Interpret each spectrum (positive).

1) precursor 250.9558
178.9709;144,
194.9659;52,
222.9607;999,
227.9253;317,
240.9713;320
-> Likely inorganic or metal-containing ion. RT = 40 s

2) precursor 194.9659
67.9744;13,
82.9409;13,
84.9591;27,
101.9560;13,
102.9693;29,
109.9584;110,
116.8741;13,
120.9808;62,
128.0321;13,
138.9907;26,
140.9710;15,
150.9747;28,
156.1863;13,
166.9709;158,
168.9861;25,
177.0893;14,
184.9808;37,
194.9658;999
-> Likely inorganic or metal-containing ion. RT = 41 s

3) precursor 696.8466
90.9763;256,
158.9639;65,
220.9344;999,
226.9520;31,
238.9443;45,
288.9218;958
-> Likely inorganic or metal-containing ion. RT = 42 s

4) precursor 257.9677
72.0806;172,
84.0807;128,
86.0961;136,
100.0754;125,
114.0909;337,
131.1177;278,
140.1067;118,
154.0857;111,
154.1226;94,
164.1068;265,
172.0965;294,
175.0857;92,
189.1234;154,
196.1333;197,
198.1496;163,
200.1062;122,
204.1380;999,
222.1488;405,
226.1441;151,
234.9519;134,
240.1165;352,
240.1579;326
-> Not annotated. RT = 46 s

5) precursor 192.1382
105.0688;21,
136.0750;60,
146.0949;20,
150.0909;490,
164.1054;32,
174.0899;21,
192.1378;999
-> C12H18NO+; most likely C12H17NO as [M+H]+. No structure assigned. This scan alone may not settle the call. RT = 54 s.
Peak formulas, by exact mass: 192.1378 = C12H18NO+ precursor; 150.0909 = C9H12NO+ (loss of C3H6); 136.0750 = C8H10NO+ (loss of C4H8); 105.0688 = C8H9+ (loss of C4H9NO)

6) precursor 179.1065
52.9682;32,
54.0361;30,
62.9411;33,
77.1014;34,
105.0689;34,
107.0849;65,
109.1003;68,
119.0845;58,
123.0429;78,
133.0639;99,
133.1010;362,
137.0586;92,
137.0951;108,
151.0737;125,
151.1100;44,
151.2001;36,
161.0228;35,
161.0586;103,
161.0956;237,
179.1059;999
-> Composition C11H15O2+; not identified further. This scan alone may not settle the call. RT = 59 s.
Peak formulas, by exact mass: 179.1059 = C11H15O2+ precursor; 161.0956 = C11H13O+ (loss of H2O); 137.0951 = C9H13O+ (loss of C2H2O); 137.0586 = C8H9O2+ (loss of C3H6); 133.1010 = C10H13+ (loss of CH2O2); 133.0639 = C9H9O+ (loss of C2H6O); 123.0429 = C7H7O2+ (loss of C4H8); 119.0845 = C9H11+ (loss of C2H4O2); 109.1003 = C8H13+ (loss of C3H2O2); 107.0849 = C8H11+ (loss of C3H4O2); 105.0689 = C8H9+ (loss of C3H6O2)

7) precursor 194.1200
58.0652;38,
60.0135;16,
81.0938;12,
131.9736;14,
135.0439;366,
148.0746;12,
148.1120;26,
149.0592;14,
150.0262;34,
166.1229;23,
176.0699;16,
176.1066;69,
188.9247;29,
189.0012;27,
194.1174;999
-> C11H16NO2+; most likely C11H15NO2 as [M+H]+. No structure assigned. RT = 63 s.
Peak formulas, by exact mass: 194.1174 = C11H16NO2+ precursor; 176.1066 = C11H14NO+ (loss of H2O); 166.1229 = C10H16NO+ (loss of CO); 148.1120 = C10H14N+ (loss of CH2O2); 135.0439 = C8H7O2+ (loss of C3H9N); 58.0652 = C3H8N+
Candidates for C11H15NO2 [M+H]+, with the chance of each: 1,3-Benzodioxolylbutanamine, CCC(N)Cc1ccc2c(c1)OCO2 (4%); CNC(C)Cc1cccc(C(=O)O)c1 (in silico) (3%); 2-phenyl-2-(propan-2-ylamino)acetic acid, CC(C)NC(C(=O)O)c1ccccc1 (3%); something else (90%)

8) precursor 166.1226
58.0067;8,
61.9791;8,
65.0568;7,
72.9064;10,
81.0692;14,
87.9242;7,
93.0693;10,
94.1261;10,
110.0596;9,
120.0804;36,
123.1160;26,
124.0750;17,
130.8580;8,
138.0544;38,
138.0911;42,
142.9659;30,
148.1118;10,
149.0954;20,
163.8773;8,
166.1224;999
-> Best ion formula, uncertain: C10H16NO+. RT = 98 s.
Peak formulas, by exact mass: 166.1224 = C10H16NO+ precursor; 149.0954 = C10H13O+ (loss of NH3); 148.1118 = C10H14N+ (loss of H2O); 138.0911 = C8H12NO+ (loss of C2H4); 124.0750 = C7H10NO+ (loss of C3H6); 123.1160 = C9H15+ (loss of HNCO); 120.0804 = C8H10N+ (loss of C2H6O); 110.0596 = C6H8NO+ (loss of C4H8); 93.0693 = C7H9+ (loss of C3H7NO); 81.0692 = C6H9+ (loss of C4H7NO)

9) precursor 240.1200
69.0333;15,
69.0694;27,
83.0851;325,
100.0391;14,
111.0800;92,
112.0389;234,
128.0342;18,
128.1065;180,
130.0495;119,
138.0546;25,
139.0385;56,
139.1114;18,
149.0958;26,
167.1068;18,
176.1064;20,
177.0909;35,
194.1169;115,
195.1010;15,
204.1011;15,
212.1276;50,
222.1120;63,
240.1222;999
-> C12H18NO4+; most likely C12H17NO4 as [M+H]+. No structure assigned. RT = 263 s.
Peak formulas, by exact mass: 240.1222 = C12H18NO4+ precursor; 222.1120 = C12H16NO3+ (loss of H2O); 212.1276 = C11H18NO3+ (loss of CO); 204.1011 = C12H14NO2+ (loss of 2 H2O); 195.1010 = C11H15O3+ (loss of CH3NO); 194.1169 = C11H16NO2+ (loss of CH2O2); 177.0909 = C11H13O2+ (loss of CH5NO2); 176.1064 = C11H14NO+ (loss of CH2O2 + H2O); 167.1068 = C10H15O2+ (loss of C2H3NO2); 149.0958 = C10H13O+ (loss of C2H5NO3); 139.1114 = C9H15O+; 139.0385 = C7H7O3+; 138.0546 = C7H8NO2+; 130.0495 = C5H8NO3+; 128.1065 = C7H14NO+; 128.0342 = C5H6NO3+; 112.0389 = C5H6NO2+; 111.0800 = C7H11O+; 100.0391 = C4H6NO2+; 83.0851 = C6H11+; 69.0694 = C5H9+; 69.0333 = C4H5O+

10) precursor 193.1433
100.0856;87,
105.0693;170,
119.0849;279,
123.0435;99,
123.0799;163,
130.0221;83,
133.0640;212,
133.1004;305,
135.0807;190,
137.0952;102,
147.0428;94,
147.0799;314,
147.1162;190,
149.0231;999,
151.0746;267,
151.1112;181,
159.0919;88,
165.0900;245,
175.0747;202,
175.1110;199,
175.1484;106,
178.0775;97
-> Not annotated. RT = 271 s

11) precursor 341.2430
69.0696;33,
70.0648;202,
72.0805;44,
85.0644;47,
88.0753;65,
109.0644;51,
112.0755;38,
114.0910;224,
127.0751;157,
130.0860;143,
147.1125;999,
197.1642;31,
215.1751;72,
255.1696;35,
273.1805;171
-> C18H33N2O4+; most likely C18H32N2O4 as [M+H]+. No structure assigned. RT = 313 s.
Peak formulas, by exact mass: 273.1805 = C13H25N2O4+ (loss of C5H8); 215.1751 = C11H23N2O2+; 147.1125 = C6H15N2O2+; 130.0860 = C6H12NO2+; 127.0751 = C7H11O2+; 114.0910 = C6H12NO+; 109.0644 = C7H9O+; 88.0753 = C4H10NO+; 85.0644 = C5H9O+; 72.0805 = C4H10N+; 70.0648 = C4H8N+

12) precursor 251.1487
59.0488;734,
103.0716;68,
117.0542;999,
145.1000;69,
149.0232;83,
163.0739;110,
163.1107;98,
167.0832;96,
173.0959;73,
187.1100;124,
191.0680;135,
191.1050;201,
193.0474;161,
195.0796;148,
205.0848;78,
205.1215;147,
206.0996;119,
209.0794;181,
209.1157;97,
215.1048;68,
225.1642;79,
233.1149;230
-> C11H23O6+; most likely C11H22O6 as [M+H]+. No structure assigned. RT = 345 s.
Peak formulas, by exact mass: 117.0542 = C5H9O3+; 59.0488 = C3H7O+

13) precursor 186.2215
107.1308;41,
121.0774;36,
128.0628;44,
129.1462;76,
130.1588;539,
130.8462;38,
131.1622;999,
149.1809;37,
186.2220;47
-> Composition C12H28N+; not identified further. Much of the strong signal is not assigned to this ion. RT = 386 s

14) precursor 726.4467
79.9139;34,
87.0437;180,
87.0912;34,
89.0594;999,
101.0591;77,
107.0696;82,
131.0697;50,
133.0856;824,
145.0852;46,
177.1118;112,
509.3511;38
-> C31H68NO17+; most likely C31H64O17 as [M+NH4]+. No structure assigned. Class: Glycerolipids. RT = 441 s.
Peak formulas, by exact mass: 177.1118 = C8H17O4+; 145.0852 = C7H13O3+; 133.0856 = C6H13O3+; 131.0697 = C6H11O3+; 107.0696 = C4H11O3+; 101.0591 = C5H9O2+; 89.0594 = C4H9O2+; 87.0437 = C4H7O2+
Candidates for C31H64O17 [M+NH4]+, with the chance of each: OCCOCCOCCOCCOCCOCCOCCOCC(O)COCCOCCOCCOCCOCCOCCOCCO (in silico) (7%); OCCOCCOCCOCCOCCOCCOCCOCCOCC(O)COCCOCCOCCOCCOCCOCCO (in silico) (3%); something else (90%)

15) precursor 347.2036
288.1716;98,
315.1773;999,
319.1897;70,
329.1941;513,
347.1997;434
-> Losses from the precursor: H2O to 329.1941, CH4O to 315.1773. RT = 463 s

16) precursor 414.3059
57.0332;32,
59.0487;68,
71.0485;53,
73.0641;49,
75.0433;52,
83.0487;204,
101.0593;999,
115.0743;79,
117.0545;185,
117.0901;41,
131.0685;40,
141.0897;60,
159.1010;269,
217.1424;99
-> Best ion formula, uncertain: C19H44NO8+. RT = 492 s.
Peak formulas, by exact mass: 217.1424 = C11H21O4+; 159.1010 = C8H15O3+; 117.0901 = C6H13O2+; 117.0545 = C5H9O3+; 115.0743 = C6H11O2+; 101.0593 = C5H9O2+; 83.0487 = C5H7O+; 75.0433 = C3H7O2+; 73.0641 = C4H9O+; 71.0485 = C4H7O+; 59.0487 = C3H7O+

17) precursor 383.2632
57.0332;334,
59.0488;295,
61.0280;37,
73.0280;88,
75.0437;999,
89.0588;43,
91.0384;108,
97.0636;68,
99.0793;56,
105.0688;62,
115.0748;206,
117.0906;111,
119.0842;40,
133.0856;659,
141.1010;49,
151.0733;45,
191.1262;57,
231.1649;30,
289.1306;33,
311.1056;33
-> C18H39O8+; most likely C18H38O8 as [M+H]+. No structure assigned. RT = 496 s.
Peak formulas, by exact mass: 133.0856 = C6H13O3+; 117.0906 = C6H13O2+; 115.0748 = C6H11O2+; 105.0688 = C8H9+; 99.0793 = C6H11O+; 91.0384 = C3H7O3+; 89.0588 = C4H9O2+; 75.0437 = C3H7O2+; 73.0280 = C3H5O2+; 59.0488 = C3H7O+; 57.0332 = C3H5O+

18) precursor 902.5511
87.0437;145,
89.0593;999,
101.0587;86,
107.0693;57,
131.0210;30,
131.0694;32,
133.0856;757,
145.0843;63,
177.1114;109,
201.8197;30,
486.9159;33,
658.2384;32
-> Best ion formula, uncertain: C39H84NO21+. RT = 498 s.
Peak formulas, by exact mass: 177.1114 = C8H17O4+; 133.0856 = C6H13O3+; 107.0693 = C4H11O3+; 101.0587 = C5H9O2+; 89.0593 = C4H9O2+; 87.0437 = C4H7O2+

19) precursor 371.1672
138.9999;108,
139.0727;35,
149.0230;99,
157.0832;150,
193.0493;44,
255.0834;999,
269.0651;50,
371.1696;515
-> Candidate ion formulas, none certain: C16H28NaO8+ (score 0.52, explains 92%). If right, neutral C16H28O8, [M+Na]+. Under C16H28NaO8+: main product ions: 255.0834 C10H16NaO6+, 193.0493 C10H9O4+, 157.0832 C6H14NaO3+, 149.0230 C8H5O3+, 138.9999 C4H4NaO4+. RT = 517 s

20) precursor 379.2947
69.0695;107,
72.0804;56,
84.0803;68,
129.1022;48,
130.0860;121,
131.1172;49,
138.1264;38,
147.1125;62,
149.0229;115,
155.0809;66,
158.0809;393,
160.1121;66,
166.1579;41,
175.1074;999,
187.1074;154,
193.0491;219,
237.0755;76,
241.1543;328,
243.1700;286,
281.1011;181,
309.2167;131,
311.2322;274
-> C22H39N2O3+; most likely C22H38N2O3 as [M+H]+. No structure assigned. RT = 548 s.
Peak formulas, by exact mass: 311.2322 = C17H31N2O3+ (loss of C5H8); 309.2167 = C17H29N2O3+ (loss of C5H10); 243.1700 = C12H23N2O3+; 241.1543 = C12H21N2O3+; 187.1074 = C8H15N2O3+; 175.1074 = C7H15N2O3+; 166.1579 = C11H20N+; 160.1121 = C11H14N+; 158.0809 = C7H12NO3+; 155.0809 = C7H11N2O2+; 149.0229 = C8H5O3+; 147.1125 = C6H15N2O2+; 131.1172 = C6H15N2O+; 130.0860 = C6H12NO2+; 129.1022 = C6H13N2O+; 84.0803 = C5H10N+; 72.0804 = C4H10N+; 69.0695 = C5H9+

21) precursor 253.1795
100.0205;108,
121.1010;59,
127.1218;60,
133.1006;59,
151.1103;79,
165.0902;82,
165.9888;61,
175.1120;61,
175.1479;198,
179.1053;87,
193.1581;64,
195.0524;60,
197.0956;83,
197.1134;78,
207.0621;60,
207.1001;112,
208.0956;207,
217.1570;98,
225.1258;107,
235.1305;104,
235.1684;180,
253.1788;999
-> Composition C15H25O3+; not identified further. RT = 558 s

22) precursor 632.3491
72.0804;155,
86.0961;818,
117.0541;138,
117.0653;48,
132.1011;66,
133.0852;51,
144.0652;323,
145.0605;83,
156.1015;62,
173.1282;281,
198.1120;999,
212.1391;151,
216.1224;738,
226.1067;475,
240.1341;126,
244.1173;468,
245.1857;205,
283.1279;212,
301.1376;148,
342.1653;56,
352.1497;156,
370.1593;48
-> Candidate ion formulas, none certain: C28H50N5O11+ (score 0.52, explains 97%). If right, neutral C28H49N5O11, [M+H]+. Under C28H50N5O11+: fragment formulas: 370.1593 C16H24N3O7+, 352.1497 C16H22N3O6+, 342.1653 C15H24N3O6+, 283.1279 C13H19N2O5+, 245.1857 C12H25N2O3+, 244.1173 C11H18NO5+, 240.1341 C11H18N3O3+, 226.1067 C11H16NO4+, 216.1224 C10H18NO4+, 212.1391 C10H18N3O2+, 198.1120 C10H16NO3+, 173.1282 C8H17N2O2+, 156.1015 C8H14NO2+, 145.0605 C5H9N2O3+, 144.0652 C6H10NO3+, 133.0852 C6H13O3+, 132.1011 C6H14NO2+, 117.0653 C4H9N2O2+, 117.0541 C5H9O3+, 86.0961 C5H12N+, 72.0804 C4H10N+. RT = 590 s

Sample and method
Source given for the study: environmental samples
Acquired on: Q Exactive
Preparation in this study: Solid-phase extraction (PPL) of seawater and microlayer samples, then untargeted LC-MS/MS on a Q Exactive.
Sample: material: filter; extract: solid-phase extraction (PPL); setting: seaspray mesocosm
Data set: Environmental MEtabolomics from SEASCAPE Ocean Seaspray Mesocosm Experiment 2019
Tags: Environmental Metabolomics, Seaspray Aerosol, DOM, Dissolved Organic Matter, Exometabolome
